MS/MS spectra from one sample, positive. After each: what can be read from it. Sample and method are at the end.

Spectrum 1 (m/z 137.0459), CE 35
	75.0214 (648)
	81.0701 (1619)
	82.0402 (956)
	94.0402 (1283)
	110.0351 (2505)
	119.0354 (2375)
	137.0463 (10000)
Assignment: [M+H]+ of C5H4N4O; best candidate, uncertain: Hypoxanthine, Oc1ncnc2nc[nH]c12. Likely class: Imidazopyrimidines. The spectrum may be mixed. RT 5.4 min.
Ranked candidates for C5H4N4O [M+H]+: Hypoxanthine, Oc1ncnc2nc[nH]c12, p=0.66 | Allopurinol, Oc1ncnc2n[nH]cc12, p=0.07 | none of these, p=0.27
Peak assignments: m/z 82.0402 C3H4N3+ (C2HNO lost) | m/z 94.0402 C4H4N3+ (HNCO lost) | m/z 110.0351 C4H4N3O+ (HCN lost) | m/z 119.0354 C5H3N4+ (H2O lost) | m/z 137.0463 C5H5N4O+ precursor

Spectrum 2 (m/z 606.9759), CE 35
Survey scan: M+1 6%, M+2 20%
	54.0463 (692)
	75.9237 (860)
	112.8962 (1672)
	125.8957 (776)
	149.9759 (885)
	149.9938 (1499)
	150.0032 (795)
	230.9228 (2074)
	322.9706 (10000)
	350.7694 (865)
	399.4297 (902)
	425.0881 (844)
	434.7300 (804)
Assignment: Reads as inorganic or metal-containing ion. RT 5.5 min.

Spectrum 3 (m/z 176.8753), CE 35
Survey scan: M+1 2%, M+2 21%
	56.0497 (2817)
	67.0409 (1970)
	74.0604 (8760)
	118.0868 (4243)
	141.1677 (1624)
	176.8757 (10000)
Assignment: Not annotated. RT 5.7 min.

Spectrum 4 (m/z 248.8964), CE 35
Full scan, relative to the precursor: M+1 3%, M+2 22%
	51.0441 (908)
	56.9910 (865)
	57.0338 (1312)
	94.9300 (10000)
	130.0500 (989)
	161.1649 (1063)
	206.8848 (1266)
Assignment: Unassigned. RT 6.0 min.

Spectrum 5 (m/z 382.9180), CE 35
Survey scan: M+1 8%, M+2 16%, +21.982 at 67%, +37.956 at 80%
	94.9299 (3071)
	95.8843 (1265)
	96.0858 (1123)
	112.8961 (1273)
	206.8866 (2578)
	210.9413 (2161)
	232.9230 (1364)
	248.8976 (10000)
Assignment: Reads as inorganic or metal-containing ion. RT 6.0 min.

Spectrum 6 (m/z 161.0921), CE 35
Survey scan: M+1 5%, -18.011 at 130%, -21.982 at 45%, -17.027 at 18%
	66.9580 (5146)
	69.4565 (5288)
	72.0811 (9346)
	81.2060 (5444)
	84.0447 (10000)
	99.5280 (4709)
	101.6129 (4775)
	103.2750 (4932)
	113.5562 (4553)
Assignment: The ion is C6H13N2O3+. Some main peaks are unassigned, so the spectrum may be mixed. RT 6.0 min.

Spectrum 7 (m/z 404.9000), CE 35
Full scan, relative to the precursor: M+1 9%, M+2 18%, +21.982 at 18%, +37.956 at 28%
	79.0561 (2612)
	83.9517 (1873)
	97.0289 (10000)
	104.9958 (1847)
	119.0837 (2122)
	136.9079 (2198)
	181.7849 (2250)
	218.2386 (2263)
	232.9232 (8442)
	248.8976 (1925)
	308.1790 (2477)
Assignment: Reads as inorganic or metal-containing ion. A better scan would help confirm this. RT 6.0 min.

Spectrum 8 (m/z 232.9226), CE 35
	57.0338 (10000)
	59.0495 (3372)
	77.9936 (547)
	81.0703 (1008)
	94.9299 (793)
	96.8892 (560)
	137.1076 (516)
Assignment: No annotation. The spectrum may be mixed. RT 6.0 min.

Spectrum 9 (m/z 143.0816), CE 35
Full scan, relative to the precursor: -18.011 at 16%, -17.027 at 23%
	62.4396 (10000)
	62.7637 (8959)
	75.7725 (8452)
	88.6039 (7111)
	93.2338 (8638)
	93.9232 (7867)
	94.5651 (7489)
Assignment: The ion is C6H11N2O2+. This ion alone may not settle the call. Some main peaks are unassigned, so the spectrum may be mixed. RT 6.0 min.

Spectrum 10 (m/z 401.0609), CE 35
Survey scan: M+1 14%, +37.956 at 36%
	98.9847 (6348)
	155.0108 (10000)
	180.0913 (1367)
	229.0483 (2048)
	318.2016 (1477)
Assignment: [M+H]+ of C9H22O13P2, probably bis(glycerophospho)glycerol, O=P(O)(OCC(O)CO)OCC(O)COP(=O)(O)OCC(O)CO. RT 6.0 min.
Ranked candidates for C9H22O13P2 [M+H]+: bis(glycerophospho)glycerol, O=P(O)(OCC(O)CO)OCC(O)COP(=O)(O)OCC(O)CO, p=0.71 | none of these, p=0.29
Peak assignments: m/z 98.9847 H4O4P+ | m/z 155.0108 C3H8O5P+ | m/z 229.0483 C6H14O7P+ from *CC(O)COP(=O)(O)OCC(O)CO

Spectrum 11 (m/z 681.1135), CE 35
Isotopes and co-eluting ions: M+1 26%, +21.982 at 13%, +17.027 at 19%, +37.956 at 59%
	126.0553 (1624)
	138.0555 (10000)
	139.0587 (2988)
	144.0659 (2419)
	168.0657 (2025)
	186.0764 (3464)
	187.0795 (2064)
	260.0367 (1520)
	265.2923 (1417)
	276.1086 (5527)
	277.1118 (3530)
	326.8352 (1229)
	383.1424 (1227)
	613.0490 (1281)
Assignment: [M+H]+ of C20H31N3O19P2; best candidate, uncertain: UDP-N-acetylmuramic acid, CC(=O)NC1C(OP(=O)(O)OP(=O)(O)OCC2OC(n3ccc(=O)[nH]c3=O)C(O)C2O)OC(CO)C(O)C1OC(C)C(=O)O. The selected precursor is its M+1 isotope peak. RT 6.0 min.

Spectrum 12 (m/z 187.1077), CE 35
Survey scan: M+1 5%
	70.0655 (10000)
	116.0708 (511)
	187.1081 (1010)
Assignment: Likely formula C8H14N2O3 ([M+H]+, ion C8H15N2O3+). RT 6.1 min.
Ranked candidates for C8H14N2O3 [M+H]+: Alanyl-proline, CC(N)C(=O)N1CCCC1C(=O)O, p=0.35 | none of these, p=0.65
Peak assignments: m/z 70.0655 C4H8N+ | m/z 116.0708 C5H10NO2+ (C3H5NO lost) | m/z 187.1081 C8H15N2O3+ precursor

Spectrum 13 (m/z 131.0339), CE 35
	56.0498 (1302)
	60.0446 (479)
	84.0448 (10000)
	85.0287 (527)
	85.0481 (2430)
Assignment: Likely formula C5H6O4 ([M+H]+, ion C5H7O4+). Some main peaks are unassigned, so the spectrum may be mixed. The spectrum may be mixed. RT 6.1 min.

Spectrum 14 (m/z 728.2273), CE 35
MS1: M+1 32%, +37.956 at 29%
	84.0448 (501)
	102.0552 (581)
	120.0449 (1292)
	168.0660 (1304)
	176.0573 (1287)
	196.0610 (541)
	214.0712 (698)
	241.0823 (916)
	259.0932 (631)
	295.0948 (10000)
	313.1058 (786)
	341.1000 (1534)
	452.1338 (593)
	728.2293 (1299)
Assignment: Likely formula C30H33N9O13 ([M+H]+, ion C30H34N9O13+). RT 6.2 min.
Ranked candidates for C30H33N9O13 [M+H]+: Nc1nc2ncc(CN(C=O)c3ccc(C(=O)NC(CCC(=O)NC(CCC(=O)NC(CCC(=O)O)C(=O)O)C(=O)O)C(=O)O)cc3)nc2c(=O)[nH]1, p=0.15 | none of these, p=0.85
Peak assignments: m/z 84.0448 C4H6NO+ | m/z 102.0552 C4H8NO2+ | m/z 120.0449 C7H6NO+ | m/z 168.0660 C8H10NO3+ | m/z 176.0573 C7H6N5O+ | m/z 196.0610 C9H10NO4+ | m/z 214.0712 C9H12NO5+ | m/z 241.0823 C10H13N2O5+ | m/z 259.0932 C10H15N2O6+ | m/z 295.0948 C14H11N6O2+ | m/z 313.1058 C14H13N6O3+ | m/z 728.2293 C30H34N9O13+ precursor

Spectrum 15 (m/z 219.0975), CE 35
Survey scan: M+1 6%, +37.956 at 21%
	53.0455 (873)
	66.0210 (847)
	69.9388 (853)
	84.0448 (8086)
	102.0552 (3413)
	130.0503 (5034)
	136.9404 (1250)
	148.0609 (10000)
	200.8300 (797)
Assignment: [M+H]+ of C8H14N2O5; probably Alanine glutamate, CC(N)C(=O)NC(CCC(=O)O)C(=O)O or a near isomer. Likely class: Carboxylic acids and derivatives. RT 6.3 min.
Ranked candidates for C8H14N2O5 [M+H]+: Alanine glutamate, CC(N)C(=O)NC(CCC(=O)O)C(=O)O, p=0.81 | none of these, p=0.19
Peak assignments: m/z 84.0448 C4H6NO+ | m/z 102.0552 C4H8NO2+ | m/z 130.0503 C5H8NO3+ (C3H7NO2 lost) | m/z 148.0609 C5H10NO4+ (C3H5NO lost)

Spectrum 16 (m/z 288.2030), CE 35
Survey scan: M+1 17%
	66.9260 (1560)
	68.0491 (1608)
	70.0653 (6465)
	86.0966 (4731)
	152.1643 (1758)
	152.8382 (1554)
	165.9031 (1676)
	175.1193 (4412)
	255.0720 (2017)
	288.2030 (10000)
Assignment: [M+H]+ of C12H25N5O3; a weak lead is isoleucylarginine, CCC(C)C(N)C(=O)NC(CCCN=C(N)N)C(=O)O or something close to it. Likely class: Carboxylic acids and derivatives. RT 6.3 min.
Ranked candidates for C12H25N5O3 [M+H]+: LR dipeptide, CC(C)CC(N)C(=O)NC(CCCN=C(N)N)C(=O)O, p=0.14 | isoleucylarginine, CCC(C)C(N)C(=O)NC(CCCN=C(N)N)C(=O)O, p=0.03 | none of these, p=0.83
Peak assignments: m/z 68.0491 C4H6N+ | m/z 70.0653 C4H8N+ | m/z 86.0966 C5H12N+ | m/z 175.1193 C6H15N4O2+ | m/z 288.2030 C12H26N5O3+ precursor

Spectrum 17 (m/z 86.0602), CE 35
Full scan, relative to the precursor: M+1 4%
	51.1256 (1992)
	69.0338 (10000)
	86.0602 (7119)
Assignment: [M+H-H2O]+ of C4H9NO2; best candidate, uncertain: gamma-Aminobutyric acid, NCCCC(=O)O. This ion alone may not settle the call. RT 6.3 min.
Peak assignments: m/z 69.0338 C4H5O+ (NH3 lost) | m/z 86.0602 C4H8NO+ precursor

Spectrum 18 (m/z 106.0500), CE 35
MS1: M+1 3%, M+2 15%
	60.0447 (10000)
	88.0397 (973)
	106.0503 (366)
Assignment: Likely formula C3H7NO3 ([M+H]+, ion C3H8NO3+). RT 6.4 min.
Ranked candidates for C3H7NO3 [M+H]+: SERINE, NC(CO)C(=O)O, p=0.37 | 1-amino-1,3-dihydroxypropan-2-one, NC(O)C(=O)CO, p=0.06 | Isoserine, NCC(O)C(=O)O, p=0.04 | none of these, p=0.53
Peak assignments: m/z 60.0447 C2H6NO+ (CH2O2 lost) | m/z 88.0397 C3H6NO2+ (H2O lost) | m/z 106.0503 C3H8NO3+ precursor

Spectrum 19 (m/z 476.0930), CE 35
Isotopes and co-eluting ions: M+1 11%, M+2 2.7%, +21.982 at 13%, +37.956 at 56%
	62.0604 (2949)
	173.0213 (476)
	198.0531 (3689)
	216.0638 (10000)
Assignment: Candidate ion formulas, none certain: C11H28NO15P2+ (score 0.47, explains 85%). RT 6.4 min.

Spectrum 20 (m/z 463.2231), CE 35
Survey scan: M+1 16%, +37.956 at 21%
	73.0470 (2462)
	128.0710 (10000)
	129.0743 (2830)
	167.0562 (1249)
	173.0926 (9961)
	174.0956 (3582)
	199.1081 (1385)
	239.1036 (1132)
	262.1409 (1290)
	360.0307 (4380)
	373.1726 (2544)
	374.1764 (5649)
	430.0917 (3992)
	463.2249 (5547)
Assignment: [M+H]+ of C18H31N5O9; a weak lead is Ala-gamma-Glu-meso-Dap-Ala, CC(N)C(=O)NC(CCC(=O)NC(CCCC(N)C(=O)O)C(=O)NC(C)C(=O)O)C(=O)O or something close to it. Likely class: Carboxylic acids and derivatives. The selected precursor is its M+1 isotope peak. RT 6.5 min.

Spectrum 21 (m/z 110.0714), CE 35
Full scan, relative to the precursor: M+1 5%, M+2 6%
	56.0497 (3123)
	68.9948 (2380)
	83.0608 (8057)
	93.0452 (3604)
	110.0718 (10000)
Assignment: Likely formula C5H7N3 ([M+H]+, ion C5H8N3+). A better scan would help confirm this. RT 6.5 min.
Ranked candidates for C5H7N3 [M+H]+: 2,3-Diaminopyridine, Nc1cccnc1N, p=0.47 | 3,4-diaminopyridine, N=c1cc[nH]cc1N, p=0.04 | none of these, p=0.49
Peak assignments: m/z 56.0497 C3H6N+ (C2H2N2 lost) | m/z 83.0608 C4H7N2+ (HCN lost) | m/z 93.0452 C5H5N2+ (NH3 lost) | m/z 110.0718 C5H8N3+ precursor

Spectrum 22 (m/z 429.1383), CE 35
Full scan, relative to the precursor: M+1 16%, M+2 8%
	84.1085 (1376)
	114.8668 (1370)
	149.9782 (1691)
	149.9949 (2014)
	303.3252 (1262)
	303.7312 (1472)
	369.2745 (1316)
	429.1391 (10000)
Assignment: The ion is C15H26KN4O8+. This ion alone may not settle the call. RT 6.5 min.

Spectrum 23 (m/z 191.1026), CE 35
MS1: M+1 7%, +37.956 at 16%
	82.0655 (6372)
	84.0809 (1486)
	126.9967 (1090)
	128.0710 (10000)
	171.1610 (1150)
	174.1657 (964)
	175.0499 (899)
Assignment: [M+H]+ of C7H14N2O4; best candidate, uncertain: 2,6-diaminopimelic acid, NC(CCCC(N)C(=O)O)C(=O)O. Likely class: Carboxylic acids and derivatives. RT 7.0 min.
Ranked candidates for C7H14N2O4 [M+H]+: 2,6-diaminopimelic acid, NC(CCCC(N)C(=O)O)C(=O)O, p=0.57 | none of these, p=0.43
Peak assignments: m/z 82.0655 C5H8N+ | m/z 84.0809 C5H10N+ | m/z 128.0710 C6H10NO2+ (CH5NO2 lost)

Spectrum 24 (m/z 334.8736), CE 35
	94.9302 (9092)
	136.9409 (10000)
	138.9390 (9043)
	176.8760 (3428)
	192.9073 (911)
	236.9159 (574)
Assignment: Reads as inorganic or metal-containing ion. The spectrum may be mixed. RT 7.1 min.

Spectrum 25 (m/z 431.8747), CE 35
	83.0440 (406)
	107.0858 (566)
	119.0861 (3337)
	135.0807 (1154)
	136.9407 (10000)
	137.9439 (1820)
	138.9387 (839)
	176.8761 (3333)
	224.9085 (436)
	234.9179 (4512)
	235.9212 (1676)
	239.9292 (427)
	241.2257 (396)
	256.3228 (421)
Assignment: Reads as inorganic or metal-containing ion. RT 7.2 min.

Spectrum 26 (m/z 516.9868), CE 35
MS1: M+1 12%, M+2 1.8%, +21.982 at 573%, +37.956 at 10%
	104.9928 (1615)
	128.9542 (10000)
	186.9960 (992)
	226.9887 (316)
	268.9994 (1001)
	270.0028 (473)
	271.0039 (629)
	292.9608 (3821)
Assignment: Reads as inorganic or metal-containing ion. RT 7.4 min.

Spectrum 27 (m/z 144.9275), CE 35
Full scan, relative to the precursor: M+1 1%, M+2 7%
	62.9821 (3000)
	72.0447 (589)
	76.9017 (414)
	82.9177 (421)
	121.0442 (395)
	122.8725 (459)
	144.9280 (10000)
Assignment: Reads as inorganic or metal-containing ion. RT 7.5 min.

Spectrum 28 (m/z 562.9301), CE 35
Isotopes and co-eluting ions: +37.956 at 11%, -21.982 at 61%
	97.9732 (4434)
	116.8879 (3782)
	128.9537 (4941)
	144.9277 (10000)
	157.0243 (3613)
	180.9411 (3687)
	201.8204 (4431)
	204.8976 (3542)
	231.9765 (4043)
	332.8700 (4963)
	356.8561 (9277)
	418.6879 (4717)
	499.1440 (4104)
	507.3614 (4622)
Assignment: Reads as inorganic or metal-containing ion. RT 7.5 min.

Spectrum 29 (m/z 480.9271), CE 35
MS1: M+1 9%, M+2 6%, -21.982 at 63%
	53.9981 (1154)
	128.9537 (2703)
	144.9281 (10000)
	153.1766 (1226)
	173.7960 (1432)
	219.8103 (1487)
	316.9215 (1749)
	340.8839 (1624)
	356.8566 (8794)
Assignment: Reads as inorganic or metal-containing ion. RT 7.5 min.

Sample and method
Organism or sample type: Vibrio cholerae
Acquired on: Thermo Fusion Orbitrap
Strain: N16961 background
Material: bacterial cells
Method: hilic pos
Study: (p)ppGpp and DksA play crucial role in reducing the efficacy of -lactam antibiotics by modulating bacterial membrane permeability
